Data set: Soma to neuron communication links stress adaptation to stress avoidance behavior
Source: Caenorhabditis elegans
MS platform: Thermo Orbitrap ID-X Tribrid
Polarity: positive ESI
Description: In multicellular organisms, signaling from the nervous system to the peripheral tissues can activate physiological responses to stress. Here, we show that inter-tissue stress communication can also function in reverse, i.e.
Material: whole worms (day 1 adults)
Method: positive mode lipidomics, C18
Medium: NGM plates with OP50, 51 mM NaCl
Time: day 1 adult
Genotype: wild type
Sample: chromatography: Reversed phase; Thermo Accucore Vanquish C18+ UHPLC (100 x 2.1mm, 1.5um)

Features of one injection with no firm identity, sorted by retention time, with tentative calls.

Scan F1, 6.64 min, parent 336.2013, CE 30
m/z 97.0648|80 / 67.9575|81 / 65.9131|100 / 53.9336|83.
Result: Tentative composition C15H30NO7+. This scan alone may not settle the call. Some main peaks are unassigned, so the spectrum may be mixed.

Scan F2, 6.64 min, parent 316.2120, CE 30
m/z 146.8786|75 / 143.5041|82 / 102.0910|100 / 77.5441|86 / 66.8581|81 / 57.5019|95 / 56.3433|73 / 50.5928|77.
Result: Tentative composition C16H30NO5+. This scan alone may not settle the call. Some main peaks are unassigned, so the spectrum may be mixed.

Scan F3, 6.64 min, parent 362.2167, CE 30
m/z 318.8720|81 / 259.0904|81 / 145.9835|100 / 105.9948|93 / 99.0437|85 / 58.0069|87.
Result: Composition C17H32NO7+; not identified further. This scan alone may not settle the call. Some main peaks are unassigned, so the spectrum may be mixed.

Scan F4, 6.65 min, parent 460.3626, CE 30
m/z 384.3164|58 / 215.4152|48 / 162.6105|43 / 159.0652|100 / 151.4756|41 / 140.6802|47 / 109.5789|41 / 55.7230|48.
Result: Tentative composition C25H50NO6+. This scan alone may not settle the call. Some main peaks are unassigned, so the spectrum may be mixed.

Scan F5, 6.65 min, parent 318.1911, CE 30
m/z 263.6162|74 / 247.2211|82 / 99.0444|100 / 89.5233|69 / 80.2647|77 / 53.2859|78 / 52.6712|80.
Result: Composition C15H28NO6+; not identified further. This scan alone may not settle the call. Some main peaks are unassigned, so the spectrum may be mixed.

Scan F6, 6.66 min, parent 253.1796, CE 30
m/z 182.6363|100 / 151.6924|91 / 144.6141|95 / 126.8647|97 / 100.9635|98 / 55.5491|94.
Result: Composition C15H25O3+; not identified further. This scan alone may not settle the call. Some main peaks are unassigned, so the spectrum may be mixed.

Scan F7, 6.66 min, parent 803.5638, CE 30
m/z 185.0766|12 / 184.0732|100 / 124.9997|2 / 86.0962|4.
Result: Tentative composition C43H81NO10P+. The selected precursor is its M+1 isotope peak. Confidence 0.68.

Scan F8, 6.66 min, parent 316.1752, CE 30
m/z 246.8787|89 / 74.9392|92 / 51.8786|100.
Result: Tentative composition C15H26NO6+. This scan alone may not settle the call. Some main peaks are unassigned, so the spectrum may be mixed. The spectrum may be mixed.
